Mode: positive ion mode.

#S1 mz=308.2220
221.1171 <999> "C13H17O3+ (loss of C5H13N)"
179.1068 <277> "C11H15O2+"
71.0862 <255> "C5H11+"
249.1840 <168>
163.0754 <162> "C10H11O2+"
222.1219 <155>
291.1946 <115>
193.1225 <95> "C12H17O2+"
207.1385 <81> "C13H19O2+"
74.0971 <77>
123.0437 <67> "C7H7O2+"
59.0499 <63> "C3H7O+"
137.0596 <56> "C8H9O2+"
69.0707 <45> "C5H9+"
250.1884 <39>
292.1963 <36>
203.1069 <33>
308.2243 <33> "precursor"
303.3179 <33>
233.1539 <31>
269.6994 <30>
130.9215 <30>
Interpretation: Likely formula C18H26O3 ([M+NH4]+, ion C18H30NO3+). RT 321 s.

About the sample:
Source given for the study: environmental samples
MS platform: Q Exactive HF
Preparation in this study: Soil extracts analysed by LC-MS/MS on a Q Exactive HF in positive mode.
Material: forest soil
Setting: forest
Method: positive mode LC-MS/MS, Q Exactive HF
Study: Tuebingen Forest Soil Meta-Metabolome
Keywords: Soil, Meta-Metabolome
MassIVE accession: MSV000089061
